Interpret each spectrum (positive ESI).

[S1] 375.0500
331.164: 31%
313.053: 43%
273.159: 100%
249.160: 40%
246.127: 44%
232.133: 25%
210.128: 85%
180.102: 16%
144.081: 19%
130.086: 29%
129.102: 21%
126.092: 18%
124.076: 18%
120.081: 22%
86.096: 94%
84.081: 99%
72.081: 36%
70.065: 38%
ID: Fragments with one fitting formula: 144.081 C10H10N+, 130.086 C6H12NO2+, 129.102 C6H13N2O+, 126.092 C7H12NO+, 124.076 C7H10NO+, 120.081 C8H10N+, 86.096 C5H12N+, 84.081 C5H10N+, 72.081 C4H10N+, 70.065 C4H8N+. Possible markers: 120.081 (phenylalanine immonium), 86.096 (leucine or isoleucine immonium), 84.081 (lysine or pipecolate immonium). Formula: undetermined. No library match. Eluted at 3.3 min.

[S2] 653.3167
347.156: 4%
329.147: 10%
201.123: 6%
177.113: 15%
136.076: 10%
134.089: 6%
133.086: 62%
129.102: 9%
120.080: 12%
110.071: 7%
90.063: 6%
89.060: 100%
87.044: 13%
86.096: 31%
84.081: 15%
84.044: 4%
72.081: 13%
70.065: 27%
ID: Fragments with one fitting formula: 136.076 C8H10NO+, 133.086 C6H13O3+, 129.102 C6H13N2O+, 120.080 C8H10N+, 110.071 C5H8N3+, 89.060 C4H9O2+, 87.044 C4H7O2+, 86.096 C5H12N+, 84.081 C5H10N+, 72.081 C4H10N+, 70.065 C4H8N+. Possible markers: 133.086 (polyethylene glycol unit), 89.060 (polyethylene glycol unit), 86.096 (leucine or isoleucine immonium). Formula: undetermined. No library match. Eluted at 3.1 min.

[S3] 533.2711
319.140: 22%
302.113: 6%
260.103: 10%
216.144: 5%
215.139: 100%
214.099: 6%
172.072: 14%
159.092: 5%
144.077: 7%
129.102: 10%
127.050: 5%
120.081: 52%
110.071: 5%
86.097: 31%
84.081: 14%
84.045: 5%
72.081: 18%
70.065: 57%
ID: Best ion formula, uncertain: C25H37N6O7+. This ion alone may not settle the call. Eluted at 2.9 min.
Peak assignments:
319.140 C15H19N4O4+
302.113 C15H16N3O4+
260.103 C13H14N3O3+
215.139 C10H19N2O3+
172.072 C6H10N3O3+
159.092 C10H11N2+
144.077 C5H10N3O2+
129.102 C6H13N2O+
127.050 C5H7N2O2+
120.081 C8H10N+
110.071 C5H8N3+
86.097 C5H12N+
84.081 C5H10N+
84.045 C4H6NO+
72.081 C4H10N+
70.065 C4H8N+

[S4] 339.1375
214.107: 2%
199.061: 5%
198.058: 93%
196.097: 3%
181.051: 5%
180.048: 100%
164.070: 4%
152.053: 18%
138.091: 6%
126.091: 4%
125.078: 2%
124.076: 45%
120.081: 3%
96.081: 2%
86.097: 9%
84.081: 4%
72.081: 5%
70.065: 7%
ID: Tentative formulas, best first: C16H23N2O4S+, score 0.59. The first would be C16H22N2O4S as [M+H]+. Under C16H23N2O4S+: fragments: 198.058 C9H12NO2S+, 180.048 C9H10NOS+, 152.053 C8H10NS+, 138.091 C8H12NO+, 124.076 C7H10NO+, 86.097 C5H12N+, 84.081 C5H10N+, 72.081 C4H10N+, 70.065 C4H8N+. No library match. Eluted at 3.2 min.

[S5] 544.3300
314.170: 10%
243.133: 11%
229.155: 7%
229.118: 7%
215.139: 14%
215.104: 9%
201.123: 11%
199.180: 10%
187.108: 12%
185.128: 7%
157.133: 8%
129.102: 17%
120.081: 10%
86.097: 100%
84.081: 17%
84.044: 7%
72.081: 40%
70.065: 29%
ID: Fragments with one fitting formula: 129.102 C6H13N2O+, 120.081 C8H10N+, 86.097 C5H12N+, 84.081 C5H10N+, 84.044 C4H6NO+, 72.081 C4H10N+, 70.065 C4H8N+. Possible markers: 86.097 (leucine or isoleucine immonium), 84.081 (lysine or pipecolate immonium), 70.065 (proline immonium). Formula: undetermined. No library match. Eluted at 3.1 min.

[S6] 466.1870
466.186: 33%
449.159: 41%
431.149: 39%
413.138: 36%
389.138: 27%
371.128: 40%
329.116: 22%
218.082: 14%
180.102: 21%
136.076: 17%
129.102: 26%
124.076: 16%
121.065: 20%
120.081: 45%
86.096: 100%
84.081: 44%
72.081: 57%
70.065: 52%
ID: Mass differences fit NH3 to 449.159, H2O + NH3 to 431.149. Fragments with one fitting formula: 136.076 C8H10NO+, 124.076 C7H10NO+, 121.065 C8H9O+, 120.081 C8H10N+, 86.096 C5H12N+, 84.081 C5H10N+, 72.081 C4H10N+, 70.065 C4H8N+. Possible markers: 136.076 (tyrosine immonium), 120.081 (phenylalanine immonium), 86.096 (leucine or isoleucine immonium). Tentative formulas, best first: C18H32N3O9S+, score 0.28. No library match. Eluted at 3.3 min.

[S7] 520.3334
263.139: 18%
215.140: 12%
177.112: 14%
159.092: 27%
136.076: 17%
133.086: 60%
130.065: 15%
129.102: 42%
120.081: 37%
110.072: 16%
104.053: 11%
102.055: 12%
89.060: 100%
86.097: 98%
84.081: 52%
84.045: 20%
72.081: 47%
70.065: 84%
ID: Best ion formula, uncertain: C22H50NO12+. Class: Organooxygen compounds. Eluted at 2.9 min.
Peak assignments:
177.112 C8H17O4+
133.086 C6H13O3+
89.060 C4H9O2+

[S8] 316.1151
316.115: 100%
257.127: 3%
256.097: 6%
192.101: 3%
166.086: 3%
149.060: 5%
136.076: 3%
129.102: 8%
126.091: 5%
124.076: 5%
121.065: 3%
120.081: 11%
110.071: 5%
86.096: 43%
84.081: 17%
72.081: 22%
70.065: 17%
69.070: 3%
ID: Best ion formula, uncertain: C15H19NNaO5+. Eluted at 3.1 min.
Peak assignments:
316.115 C15H19NNaO5+ precursor
256.097 C15H14NO3+ loss of H5NaO2
192.101 C11H14NO2+ loss of C4H5NaO3
166.086 C9H12NO2+ loss of C6H7NaO3
149.060 C9H9O2+ loss of C6H10NNaO3
136.076 C8H10NO+ loss of C7H9NaO4
126.091 C7H12NO+ loss of C8H7NaO4
124.076 C7H10NO+ loss of C8H9NaO4
121.065 C8H9O+ loss of C7H10NNaO4
120.081 C8H10N+ loss of C7H9NaO5
86.096 C5H12N+
84.081 C5H10N+
72.081 C4H10N+
70.065 C4H8N+
69.070 C5H9+

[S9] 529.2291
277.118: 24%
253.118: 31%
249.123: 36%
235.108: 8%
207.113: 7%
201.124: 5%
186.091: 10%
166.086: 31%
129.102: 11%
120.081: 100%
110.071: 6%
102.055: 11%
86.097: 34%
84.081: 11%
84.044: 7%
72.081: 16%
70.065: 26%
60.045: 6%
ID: Ion C26H33N4O8+, likely [M+H]+ of C26H32N4O8; structure open. Eluted at 2.8 min.
Structure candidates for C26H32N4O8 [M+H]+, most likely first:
NC(Cc1ccccc1)C(=O)NC(CCC(=O)O)C(=O)NC(CO)C(=O)NC(Cc1ccccc1)C(=O)O (in silico): 0.10
NC(Cc1ccccc1)C(=O)NC(CCC(=O)O)C(=O)NC(Cc1ccccc1)C(=O)NC(CO)C(=O)O (in silico): 0.03
something else: 0.87
Peak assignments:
277.118 C14H17N2O4+
253.118 C12H17N2O4+
249.123 C13H17N2O3+
235.108 C12H15N2O3+
207.113 C11H15N2O2+
201.124 C9H17N2O3+
186.091 C12H12NO+
166.086 C9H12NO2+
129.102 C6H13N2O+
120.081 C8H10N+
110.071 C5H8N3+
102.055 C4H8NO2+
86.097 C5H12N+
84.081 C5H10N+
84.044 C4H6NO+
72.081 C4H10N+
70.065 C4H8N+
60.045 C2H6NO+

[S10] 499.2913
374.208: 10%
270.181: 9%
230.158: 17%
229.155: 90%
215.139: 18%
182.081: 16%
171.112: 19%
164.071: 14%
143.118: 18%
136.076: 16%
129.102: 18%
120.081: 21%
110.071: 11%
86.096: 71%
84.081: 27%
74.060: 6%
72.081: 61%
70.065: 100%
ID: Fragments with one fitting formula: 143.118 C7H15N2O+, 136.076 C8H10NO+, 129.102 C6H13N2O+, 120.081 C8H10N+, 110.071 C5H8N3+, 86.096 C5H12N+, 84.081 C5H10N+, 74.060 C3H8NO+, 72.081 C4H10N+, 70.065 C4H8N+. Possible markers: 136.076 (tyrosine immonium), 120.081 (phenylalanine immonium), 86.096 (leucine or isoleucine immonium). Tentative formulas, best first: C27H39N4O5+, score 0.24. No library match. Eluted at 3.2 min.

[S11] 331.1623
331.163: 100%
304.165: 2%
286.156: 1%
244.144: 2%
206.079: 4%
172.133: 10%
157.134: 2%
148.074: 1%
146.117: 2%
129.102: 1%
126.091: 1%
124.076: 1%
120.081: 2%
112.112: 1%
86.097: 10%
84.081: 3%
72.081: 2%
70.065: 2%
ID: Best ion formula, uncertain: C16H24N2NaO4+. This ion alone may not settle the call. Eluted at 3.3 min.
Peak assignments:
331.163 C16H24N2NaO4+ precursor
244.144 C14H21NaO2+•
206.079 C9H13NNaO3+ loss of C7H11NO
172.133 C9H18NO2+ loss of C7H6NNaO2
157.134 C8H17N2O+ loss of C8H7NaO3
148.074 C7H11NNaO+ loss of C9H13NO3
146.117 C7H16NO2+ loss of C9H8NNaO2
129.102 C6H13N2O+
126.091 C7H12NO+
124.076 C7H10NO+
120.081 C8H10N+
112.112 C7H14N+
86.097 C5H12N+
84.081 C5H10N+
72.081 C4H10N+
70.065 C4H8N+

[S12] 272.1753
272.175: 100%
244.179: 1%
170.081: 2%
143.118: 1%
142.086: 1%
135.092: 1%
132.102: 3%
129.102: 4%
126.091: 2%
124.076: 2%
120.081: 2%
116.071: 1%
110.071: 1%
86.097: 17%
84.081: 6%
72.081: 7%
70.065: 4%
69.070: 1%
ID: Best ion formula, uncertain: C16H22N3O+. Eluted at 3.1 min.
Peak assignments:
272.175 C16H22N3O+ precursor
143.118 C7H15N2O+ loss of C9H7N
135.092 C8H11N2+ loss of C8H11NO
129.102 C6H13N2O+ loss of C10H9N
126.091 C7H12NO+ loss of C9H10N2
124.076 C7H10NO+ loss of C9H12N2
120.081 C8H10N+ loss of C8H12N2O
110.071 C5H8N3+ loss of C11H14O
86.097 C5H12N+ loss of C11H10N2O
84.081 C5H10N+ loss of C11H12N2O
72.081 C4H10N+
70.065 C4H8N+
69.070 C5H9+

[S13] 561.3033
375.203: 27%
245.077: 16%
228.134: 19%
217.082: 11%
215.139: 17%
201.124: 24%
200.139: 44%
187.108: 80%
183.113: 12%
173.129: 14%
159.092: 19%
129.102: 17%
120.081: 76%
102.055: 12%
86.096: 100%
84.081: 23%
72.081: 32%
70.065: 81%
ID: Fragments with one fitting formula: 159.092 C10H11N2+, 129.102 C6H13N2O+, 120.081 C8H10N+, 102.055 C4H8NO2+, 86.096 C5H12N+, 84.081 C5H10N+, 72.081 C4H10N+, 70.065 C4H8N+. Possible markers: 159.092 (tryptophan immonium), 120.081 (phenylalanine immonium), 86.096 (leucine or isoleucine immonium). Tentative formulas, best first: C27H41N6O7+, score 0.11. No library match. Eluted at 3.1 min.

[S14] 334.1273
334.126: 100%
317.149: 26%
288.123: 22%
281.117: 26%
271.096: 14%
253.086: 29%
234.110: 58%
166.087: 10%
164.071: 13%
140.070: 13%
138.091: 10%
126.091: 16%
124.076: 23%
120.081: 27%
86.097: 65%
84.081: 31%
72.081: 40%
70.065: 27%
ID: Mass differences fit CH2O2 to 288.123. Fragments with one fitting formula: 140.070 C7H10NO2+, 138.091 C8H12NO+, 126.091 C7H12NO+, 124.076 C7H10NO+, 120.081 C8H10N+, 86.097 C5H12N+, 84.081 C5H10N+, 72.081 C4H10N+, 70.065 C4H8N+. Possible markers: 120.081 (phenylalanine immonium), 86.097 (leucine or isoleucine immonium), 84.081 (lysine or pipecolate immonium). Tentative formulas, best first: C17H20NO6+, score 0.50. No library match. Eluted at 3.2 min.

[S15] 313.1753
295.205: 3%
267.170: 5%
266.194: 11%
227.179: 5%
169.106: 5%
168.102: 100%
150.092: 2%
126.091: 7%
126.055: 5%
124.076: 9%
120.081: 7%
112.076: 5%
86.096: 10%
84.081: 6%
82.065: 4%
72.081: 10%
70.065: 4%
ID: Ion C15H25N2O5+, likely [M+H]+ of C15H24N2O5; structure open. Class: Carboxylic acids and derivatives. Eluted at 3.2 min.
Peak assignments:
267.170 C14H23N2O3+ loss of CH2O2
168.102 C9H14NO2+ loss of C6H11NO3
126.091 C7H12NO+ loss of C8H13NO4
126.055 C6H8NO2+ loss of C9H17NO3
124.076 C7H10NO+ loss of C8H15NO4
120.081 C8H10N+ loss of C7H15NO5
112.076 C6H10NO+
86.096 C5H12N+
84.081 C5H10N+
82.065 C5H8N+
72.081 C4H10N+

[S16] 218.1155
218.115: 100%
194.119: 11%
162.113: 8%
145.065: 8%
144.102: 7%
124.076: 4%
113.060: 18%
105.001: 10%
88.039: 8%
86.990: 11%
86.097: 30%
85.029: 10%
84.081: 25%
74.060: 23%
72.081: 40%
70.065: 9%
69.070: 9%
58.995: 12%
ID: Ion C11H17NNaO2+, likely [M+Na]+ of C11H17NO2; structure open. This ion alone may not settle the call. Eluted at 2.9 min.
Peak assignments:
218.115 C11H17NNaO2+ precursor
145.065 C10H9O+ loss of CH8NNaO
144.102 C7H14NO2+ loss of C4H3Na
124.076 C7H10NO+ loss of C4H7NaO
113.060 C6H9O2+ loss of C5H8NNa
88.039 C3H6NO2+ loss of C8H11Na
86.097 C5H12N+ loss of C6H5NaO2
85.029 C4H5O2+ loss of C7H12NNa
84.081 C5H10N+ loss of C6H7NaO2
74.060 C3H8NO+ loss of C8H9NaO
72.081 C4H10N+ loss of C7H7NaO2
70.065 C4H8N+ loss of C7H9NaO2
69.070 C5H9+ loss of C6H8NNaO2

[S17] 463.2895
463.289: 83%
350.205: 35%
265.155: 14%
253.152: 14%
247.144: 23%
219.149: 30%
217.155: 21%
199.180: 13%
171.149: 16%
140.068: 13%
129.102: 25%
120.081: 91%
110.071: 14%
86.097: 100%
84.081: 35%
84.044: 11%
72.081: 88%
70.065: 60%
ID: Ion C22H40N4NaO5+, likely [M+Na]+ of C22H40N4O5; structure open. Eluted at 3.1 min.
Peak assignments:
463.289 C22H40N4NaO5+ precursor
350.205 C16H29N3NaO4+ loss of C6H11NO
265.155 C14H21N2O3+ loss of C8H19N2NaO2
253.152 C11H22N2NaO3+
247.144 C14H19N2O2+
219.149 C13H19N2O+
217.155 C10H21N2O3+
199.180 C11H23N2O+
171.149 C9H19N2O+
140.068 C5H11NNaO2+
129.102 C6H13N2O+
120.081 C8H10N+
110.071 C5H8N3+
86.097 C5H12N+
84.081 C5H10N+
84.044 C4H6NO+
72.081 C4H10N+
70.065 C4H8N+

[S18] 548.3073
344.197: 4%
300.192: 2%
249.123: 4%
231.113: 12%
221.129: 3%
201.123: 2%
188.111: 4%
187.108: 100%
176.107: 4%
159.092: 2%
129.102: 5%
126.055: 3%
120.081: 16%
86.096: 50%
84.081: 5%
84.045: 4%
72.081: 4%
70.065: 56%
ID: Fragments with one fitting formula: 120.081 C8H10N+, 86.096 C5H12N+, 84.081 C5H10N+, 70.065 C4H8N+. Possible markers: 120.081 (phenylalanine immonium), 86.096 (leucine or isoleucine immonium), 70.065 (proline immonium). Formula: undetermined. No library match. Eluted at 3.1 min.

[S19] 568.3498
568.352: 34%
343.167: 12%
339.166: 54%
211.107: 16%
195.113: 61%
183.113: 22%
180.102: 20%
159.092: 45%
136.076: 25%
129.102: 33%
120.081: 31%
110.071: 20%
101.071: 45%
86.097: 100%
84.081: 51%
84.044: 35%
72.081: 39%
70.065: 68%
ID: Fragments with one fitting formula: 159.092 C10H11N2+, 136.076 C8H10NO+, 129.102 C6H13N2O+, 120.081 C8H10N+, 110.071 C5H8N3+, 101.071 C4H9N2O+, 86.097 C5H12N+, 84.081 C5H10N+, 84.044 C4H6NO+, 72.081 C4H10N+, 70.065 C4H8N+. Possible markers: 159.092 (tryptophan immonium), 136.076 (tyrosine immonium), 120.081 (phenylalanine immonium). Formula: undetermined. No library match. Eluted at 3.3 min.

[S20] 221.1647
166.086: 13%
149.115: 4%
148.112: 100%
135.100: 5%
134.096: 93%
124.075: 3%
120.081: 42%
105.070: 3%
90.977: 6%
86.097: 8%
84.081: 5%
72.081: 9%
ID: Best ion formula, uncertain: C13H21N2O+. This spectrum alone may not be enough to confirm it. Eluted at 3.1 min.
Peak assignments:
148.112 C10H14N+ loss of C3H7NO
134.096 C9H12N+ loss of C4H9NO
120.081 C8H10N+ loss of C5H11NO
86.097 C5H12N+ loss of C8H9NO
84.081 C5H10N+ loss of C8H11NO
72.081 C4H10N+ loss of C9H11NO

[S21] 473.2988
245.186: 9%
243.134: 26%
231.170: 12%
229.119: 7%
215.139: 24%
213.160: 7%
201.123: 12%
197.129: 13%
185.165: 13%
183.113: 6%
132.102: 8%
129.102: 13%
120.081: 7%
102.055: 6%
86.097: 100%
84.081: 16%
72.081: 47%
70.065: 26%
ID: Ion C22H41N4O7+, likely [M+H]+ of C22H40N4O7; structure open. Eluted at 3.0 min.
Peak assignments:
245.186 C12H25N2O3+
243.134 C11H19N2O4+
231.170 C11H23N2O3+
229.119 C10H17N2O4+
215.139 C10H19N2O3+
213.160 C11H21N2O2+
201.123 C9H17N2O3+
197.129 C10H17N2O2+
185.165 C10H21N2O+
183.113 C9H15N2O2+
132.102 C6H14NO2+
129.102 C6H13N2O+
120.081 C8H10N+
102.055 C4H8NO2+
86.097 C5H12N+
84.081 C5H10N+
72.081 C4H10N+
70.065 C4H8N+

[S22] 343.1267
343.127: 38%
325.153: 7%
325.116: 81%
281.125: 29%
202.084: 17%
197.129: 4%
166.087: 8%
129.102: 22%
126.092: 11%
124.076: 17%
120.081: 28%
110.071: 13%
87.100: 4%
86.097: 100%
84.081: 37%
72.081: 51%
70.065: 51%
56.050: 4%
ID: Ion C16H20N2NaO5+, likely [M+Na]+ of C16H20N2O5; structure open. This ion alone may not settle the call. Eluted at 3.2 min.
Peak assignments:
343.127 C16H20N2NaO5+ precursor
325.116 C16H18N2NaO4+ loss of H2O
281.125 C15H18N2NaO2+ loss of CH2O3
202.084 C10H13NNaO2+ loss of C6H7NO3
166.087 C9H12NO2+ loss of C7H8NNaO3
129.102 C6H13N2O+
126.092 C7H12NO+
124.076 C7H10NO+
120.081 C8H10N+
86.097 C5H12N+
84.081 C5H10N+
72.081 C4H10N+
70.065 C4H8N+

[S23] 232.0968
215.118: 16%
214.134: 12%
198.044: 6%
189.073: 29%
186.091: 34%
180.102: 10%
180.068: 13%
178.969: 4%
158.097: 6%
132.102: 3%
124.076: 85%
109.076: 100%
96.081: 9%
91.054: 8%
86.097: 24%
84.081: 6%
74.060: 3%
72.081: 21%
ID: Best ion formula, uncertain: C13H14NO3+. This spectrum alone may not be enough to confirm it. Eluted at 3.2 min.

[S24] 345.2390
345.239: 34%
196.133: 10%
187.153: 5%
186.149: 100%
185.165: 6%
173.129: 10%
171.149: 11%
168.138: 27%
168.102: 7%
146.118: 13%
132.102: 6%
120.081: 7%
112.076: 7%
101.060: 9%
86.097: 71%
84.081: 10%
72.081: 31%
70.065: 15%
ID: Ion C17H33N2O5+, likely [M+H]+ of C17H32N2O5; structure open. Class: Carboxylic acids and derivatives. Eluted at 3.2 min.
Peak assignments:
345.239 C17H33N2O5+ precursor
196.133 C11H18NO2+ loss of C6H15NO3
186.149 C10H20NO2+ loss of C7H13NO3
185.165 C10H21N2O+ loss of C7H12O4
173.129 C8H17N2O2+ loss of C9H16O3
171.149 C9H19N2O+ loss of C8H14O4
168.138 C10H18NO+ loss of C7H15NO4
168.102 C9H14NO2+ loss of C8H19NO3
146.118 C7H16NO2+ loss of C10H17NO3
132.102 C6H14NO2+
120.081 C8H10N+
112.076 C6H10NO+
101.060 C5H9O2+
86.097 C5H12N+
84.081 C5H10N+
72.081 C4H10N+
70.065 C4H8N+

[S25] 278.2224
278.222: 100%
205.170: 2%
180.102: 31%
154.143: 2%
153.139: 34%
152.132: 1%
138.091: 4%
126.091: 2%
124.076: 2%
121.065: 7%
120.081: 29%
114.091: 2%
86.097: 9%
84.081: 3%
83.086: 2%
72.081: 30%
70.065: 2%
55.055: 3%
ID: Fragments with one fitting formula: 153.139 C9H17N2+, 138.091 C8H12NO+, 126.091 C7H12NO+, 124.076 C7H10NO+, 121.065 C8H9O+, 120.081 C8H10N+, 114.091 C6H12NO+, 86.097 C5H12N+, 84.081 C5H10N+, 83.086 C6H11+, 72.081 C4H10N+, 70.065 C4H8N+, 55.055 C4H7+. Possible markers: 120.081 (phenylalanine immonium), 86.097 (leucine or isoleucine immonium). Formula: undetermined. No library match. Eluted at 2.9 min.

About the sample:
Organism: Homo sapiens
Acquired on: Q Exactive
Preparation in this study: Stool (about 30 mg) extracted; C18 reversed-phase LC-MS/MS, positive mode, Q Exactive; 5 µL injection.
This injection: material: feces; clinical group: inflammatory bowel disease; method: C18 reversed-phase, positive mode, Q Exactive
Title: SEED - Hyperbaric
